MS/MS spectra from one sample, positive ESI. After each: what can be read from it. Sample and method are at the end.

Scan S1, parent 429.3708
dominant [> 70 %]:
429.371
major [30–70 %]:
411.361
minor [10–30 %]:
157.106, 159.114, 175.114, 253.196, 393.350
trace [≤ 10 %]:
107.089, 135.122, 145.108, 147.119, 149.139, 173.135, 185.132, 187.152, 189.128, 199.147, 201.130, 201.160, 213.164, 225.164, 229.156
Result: Composition C29H49O2+; not identified further. Observed at 504 s.

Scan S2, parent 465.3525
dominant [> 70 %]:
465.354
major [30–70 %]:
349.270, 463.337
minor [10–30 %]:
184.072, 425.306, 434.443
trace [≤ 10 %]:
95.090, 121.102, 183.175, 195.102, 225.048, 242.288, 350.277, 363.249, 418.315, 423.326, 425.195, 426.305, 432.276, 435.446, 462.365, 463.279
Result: Fragments with one fitting formula: 121.102 C9H13+. Observed at 476 s.

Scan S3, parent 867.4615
dominant [> 70 %]:
220.974
major [30–70 %]:
202.963, 333.098
minor [10–30 %]:
445.222
trace [≤ 10 %]:
184.076, 203.968, 221.973, 222.969, 235.130 [C12H20NaO3+], 315.085, 334.101, 446.228
Result: Tentative composition C40H76NaO14S2+. Observed at 391 s.
Candidates for C20H38O7S [2M+Na]+, with the chance of each: Docusate, CCCCC(CC)COC(=O)CC(C(=O)OCC(CC)CCCC)S(=O)(=O)O: 0.30 | something else: 0.70

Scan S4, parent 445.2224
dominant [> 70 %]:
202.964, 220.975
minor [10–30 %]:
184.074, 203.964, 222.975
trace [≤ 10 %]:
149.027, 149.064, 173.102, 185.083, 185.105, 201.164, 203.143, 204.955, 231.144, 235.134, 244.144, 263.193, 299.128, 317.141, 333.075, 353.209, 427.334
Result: Tentative composition C20H38NaO7S+. Observed at 383 s.

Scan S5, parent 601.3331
dominant [> 70 %]:
341.303 [C21H41O3+]
minor [10–30 %]:
155.013, 342.306
trace [≤ 10 %]:
98.988, 173.022, 261.036, 267.267, 343.311
Result: Probably LPI 18:0, C27H53O12P, as [M+H]+. Observed at 392 s.

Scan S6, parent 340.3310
dominant [> 70 %]:
308.305 [C19H38N3+ loss of CH4O]
minor [10–30 %]:
279.278, 309.308, 340.331 [C20H42N3O+ precursor]
trace [≤ 10 %]:
238.252 [C16H32N+ loss of C4H10N2O], 280.284
Result: Tentative composition C20H42N3O+. Observed at 365 s.

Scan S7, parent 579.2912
dominant [> 70 %]:
301.140 [C16H22NaO4+]
minor [10–30 %]:
184.075, 302.144
Result: Tentative composition C32H44NaO8+. A better scan would help confirm this. Observed at 421 s.

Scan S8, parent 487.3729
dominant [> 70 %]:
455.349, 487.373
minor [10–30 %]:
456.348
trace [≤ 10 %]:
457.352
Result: Candidate ion formulas, none certain: C26H51N2O6+ 0.14. Precursor loses CH4O to 455.349. Observed at 530 s.

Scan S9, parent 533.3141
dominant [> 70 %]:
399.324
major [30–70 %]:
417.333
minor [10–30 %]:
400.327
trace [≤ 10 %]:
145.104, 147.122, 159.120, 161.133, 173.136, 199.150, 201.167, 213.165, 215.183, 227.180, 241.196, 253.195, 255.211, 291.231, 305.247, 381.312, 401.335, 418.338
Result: Composition C27H49O8S+; not identified further. Some main peaks are unassigned, so the spectrum may be mixed. Observed at 285 s.

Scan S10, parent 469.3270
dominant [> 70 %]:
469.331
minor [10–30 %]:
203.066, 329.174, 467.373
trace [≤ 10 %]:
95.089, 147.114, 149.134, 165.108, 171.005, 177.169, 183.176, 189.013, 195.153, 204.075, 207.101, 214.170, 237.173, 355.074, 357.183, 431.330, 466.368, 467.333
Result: Tentative composition C28H46NaO4+. Observed at 526 s.

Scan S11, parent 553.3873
dominant [> 70 %]:
313.180 [C15H30NaO3S+]
minor [10–30 %]:
314.181, 553.388 [C30H58NaO5S+ precursor]
trace [≤ 10 %]:
263.197 [C15H28NaO2+], 312.172, 315.177
Result: Ion C30H58NaO5S+, likely [M+Na]+ of C30H58O5S; structure open. Observed at 530 s.
Candidates for C30H58O5S [M+Na]+, with the chance of each: Didodecyl 3,3'-sulphinylbispropionate, CCCCCCCCCCCCOC(=O)CC[S+]([O-])CCC(=O)OCCCCCCCCCCCC: 0.37 | something else: 0.63

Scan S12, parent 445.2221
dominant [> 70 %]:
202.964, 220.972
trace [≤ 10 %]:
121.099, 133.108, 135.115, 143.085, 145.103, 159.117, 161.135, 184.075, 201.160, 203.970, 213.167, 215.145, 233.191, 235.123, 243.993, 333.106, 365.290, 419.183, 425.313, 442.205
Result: Tentative composition C20H38NaO7S+. Observed at 377 s.

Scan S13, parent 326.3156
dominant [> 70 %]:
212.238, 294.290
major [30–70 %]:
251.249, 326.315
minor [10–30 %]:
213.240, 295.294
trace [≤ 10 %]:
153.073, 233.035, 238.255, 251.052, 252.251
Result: Candidate ion formulas, none certain: C19H40N3O+ 0.42. Precursor loses CH4O to 294.290. Observed at 357 s.

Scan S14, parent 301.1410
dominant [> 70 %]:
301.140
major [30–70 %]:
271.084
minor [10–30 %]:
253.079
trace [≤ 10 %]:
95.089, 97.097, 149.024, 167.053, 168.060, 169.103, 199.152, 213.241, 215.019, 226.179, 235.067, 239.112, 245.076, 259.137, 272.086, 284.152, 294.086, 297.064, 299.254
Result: Tentative composition C16H22NaO4+. A better scan would help confirm this. Observed at 379 s.

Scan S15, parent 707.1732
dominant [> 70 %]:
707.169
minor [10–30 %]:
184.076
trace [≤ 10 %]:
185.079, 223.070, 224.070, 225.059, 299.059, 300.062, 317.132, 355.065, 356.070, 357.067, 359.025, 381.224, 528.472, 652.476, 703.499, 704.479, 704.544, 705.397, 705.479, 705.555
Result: Likely siloxane background ion. A better scan would help confirm this. Observed at 512 s.

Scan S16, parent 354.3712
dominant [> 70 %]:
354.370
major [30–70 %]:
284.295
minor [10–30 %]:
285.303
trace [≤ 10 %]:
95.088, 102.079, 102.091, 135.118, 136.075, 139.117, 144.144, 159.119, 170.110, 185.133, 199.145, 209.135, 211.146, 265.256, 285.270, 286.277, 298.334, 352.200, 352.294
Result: Candidate ion formulas, none certain: C23H48NO+ 0.50. Fragments with one fitting formula: 135.118 C10H15+. Observed at 510 s.

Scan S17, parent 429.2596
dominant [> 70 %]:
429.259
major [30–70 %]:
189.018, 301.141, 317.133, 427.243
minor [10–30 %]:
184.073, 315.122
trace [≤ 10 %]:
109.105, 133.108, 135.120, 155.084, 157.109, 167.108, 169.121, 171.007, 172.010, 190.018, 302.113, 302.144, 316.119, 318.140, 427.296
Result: Ion C24H38NaO5+, likely [M+Na]+ of C24H38O5; structure open. Observed at 431 s.

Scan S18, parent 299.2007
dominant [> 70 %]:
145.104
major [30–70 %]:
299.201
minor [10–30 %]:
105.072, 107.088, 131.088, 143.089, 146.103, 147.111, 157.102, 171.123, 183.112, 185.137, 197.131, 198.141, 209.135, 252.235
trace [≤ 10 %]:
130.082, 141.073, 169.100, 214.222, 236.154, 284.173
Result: Composition C20H27O2+; not identified further. Some main peaks are unassigned, so the spectrum may be mixed. Observed at 311 s.

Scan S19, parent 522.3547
dominant [> 70 %]:
184.074 [C5H15NO4P+]
major [30–70 %]:
104.110, 522.354 [C26H53NO7P+ precursor]
minor [10–30 %]:
125.004
trace [≤ 10 %]:
105.112, 185.078, 215.182, 281.224, 465.288, 506.349
Result: Tentative composition C26H53NO7P+. A better scan would help confirm this. Observed at 319 s.

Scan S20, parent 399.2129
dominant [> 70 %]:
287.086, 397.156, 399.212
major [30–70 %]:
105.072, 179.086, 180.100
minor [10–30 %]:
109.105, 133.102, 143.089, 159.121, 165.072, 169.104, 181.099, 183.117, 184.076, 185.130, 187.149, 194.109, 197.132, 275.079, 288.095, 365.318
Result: Tentative composition C22H32NaO5+. Some main peaks are unassigned, so the spectrum may be mixed. Observed at 428 s.

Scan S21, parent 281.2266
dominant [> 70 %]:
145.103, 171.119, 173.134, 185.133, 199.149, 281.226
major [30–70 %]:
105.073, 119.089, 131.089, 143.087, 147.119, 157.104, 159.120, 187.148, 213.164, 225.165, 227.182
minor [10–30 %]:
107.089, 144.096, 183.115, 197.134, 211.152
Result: Tentative composition C21H29+. May be an in-source fragment. Observed at 318 s.

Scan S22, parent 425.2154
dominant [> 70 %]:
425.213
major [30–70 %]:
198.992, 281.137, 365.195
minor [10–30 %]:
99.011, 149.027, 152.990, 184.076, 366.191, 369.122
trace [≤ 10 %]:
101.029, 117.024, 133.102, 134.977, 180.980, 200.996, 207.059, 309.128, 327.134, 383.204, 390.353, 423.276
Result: Precursor loses C2H4O2 to 365.195. Fragments with one fitting formula: 133.102 C10H13+. Observed at 405 s.

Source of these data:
Source given for the study: animalia
MS platform: maXis
Preparation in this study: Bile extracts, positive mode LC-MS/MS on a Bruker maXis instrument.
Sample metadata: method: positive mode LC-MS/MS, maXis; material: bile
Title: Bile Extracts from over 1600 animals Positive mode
Keywords: Bile Acids, Animals, Bile Salts
MassIVE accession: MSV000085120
